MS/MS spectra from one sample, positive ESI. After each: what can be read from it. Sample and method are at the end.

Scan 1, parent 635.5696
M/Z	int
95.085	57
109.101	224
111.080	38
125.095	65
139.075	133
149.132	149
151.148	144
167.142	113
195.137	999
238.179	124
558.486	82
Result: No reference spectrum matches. Ranked ion formulas (unconfirmed): C39H75N2O4+ (score 0.83, explains 100%). Assuming C39H75N2O4+: peaks explained: 558.486 C36H64NO3+, 238.179 C14H24NO2+, 195.137 C12H19O2+, 167.142 C11H19O+, 151.148 C11H19+, 149.132 C11H17+, 139.075 C8H11O2+, 125.095 C8H13O+, 109.101 C8H13+, 95.085 C7H11+. Retention 728 s.

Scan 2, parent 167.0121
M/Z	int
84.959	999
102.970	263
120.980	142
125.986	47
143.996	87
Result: Likely inorganic or metal-containing ion. Retention 789 s.

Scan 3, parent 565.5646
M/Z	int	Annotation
281.293	262	C18H37N2+
282.278	999	C18H36NO+
299.304	217	C18H39N2O+
309.325	334	C20H41N2+
310.309	951	C20H40NO+
327.336	222	C20H43N2O+
565.563	75	C36H73N2O2+ (precursor)
Result: Likely N-[2-(hexadecanoylamino)ethyl]octadecanamide, CCCCCCCCCCCCCCCCCC(=O)NCCNC(=O)CCCCCCCCCCCCCCC or a close isomer (C36H72N2O2, [M+H]+). Class: Fatty Acyls. Retention 729 s.
Possible structures for C36H72N2O2 [M+H]+ (probability): N-[2-(hexadecanoylamino)ethyl]octadecanamide, CCCCCCCCCCCCCCCCCC(=O)NCCNC(=O)CCCCCCCCCCCCCCC: 73%; none of these: 27%

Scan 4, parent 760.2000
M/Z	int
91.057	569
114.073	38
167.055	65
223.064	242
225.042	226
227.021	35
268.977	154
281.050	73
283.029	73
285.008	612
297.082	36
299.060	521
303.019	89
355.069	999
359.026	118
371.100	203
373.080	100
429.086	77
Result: Likely siloxane background ion. Retention 769 s.

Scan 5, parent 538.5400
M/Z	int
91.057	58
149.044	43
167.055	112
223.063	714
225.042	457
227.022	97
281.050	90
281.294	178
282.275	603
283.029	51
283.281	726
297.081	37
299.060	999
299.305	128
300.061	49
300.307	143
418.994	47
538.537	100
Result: Likely siloxane background ion. Retention 708 s.

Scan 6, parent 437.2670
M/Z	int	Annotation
210.185	60
237.053	321	C15H9O3+
269.081	35
293.083	32
293.116	960	C19H17O3+
311.126	168	C19H19O4+
349.178	670	C23H25O3+
381.205	999	C24H29O4+
405.241	579	C27H33O3+
437.267	500	C28H37O4+ (precursor)
Result: Best ion formula, uncertain: C28H37O4+. Retention 676 s.

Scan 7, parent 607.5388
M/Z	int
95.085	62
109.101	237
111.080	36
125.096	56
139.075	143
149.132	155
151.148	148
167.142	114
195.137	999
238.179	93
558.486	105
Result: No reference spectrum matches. Ranked ion formulas (unconfirmed): C37H71N2O4+ (score 0.60, explains 87%). Assuming C37H71N2O4+: peaks explained: 558.486 C36H64NO3+, 238.179 C14H24NO2+, 195.137 C12H19O2+, 167.142 C11H19O+, 151.148 C11H19+, 149.132 C11H17+, 139.075 C8H11O2+, 125.096 C8H13O+, 109.101 C8H13+, 95.085 C7H11+. Retention 729 s.

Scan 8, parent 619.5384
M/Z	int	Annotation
83.085	97	C6H11+
95.085	42	C7H11+
133.065	33
147.116	58	C11H15+
163.111	88	C11H15O+
175.147	54	C13H19+
177.126	38
180.174	74	C12H22N+
193.158	46	C13H21O+
210.184	414	C13H24NO+
219.174	56	C15H23O+
226.179	999	C13H24NO2+
244.190	278	C13H26NO3+
255.241	35
287.198	77
304.226	184	C19H30NO2+
331.298	266	C23H39O+
360.288	197	C23H38NO2+
Result: Best ion formula, uncertain: C38H71N2O4+. Retention 705 s.

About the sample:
Mass spectrometer: Q Exactive
Run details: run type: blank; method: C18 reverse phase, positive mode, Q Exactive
Data set: Soil DOM
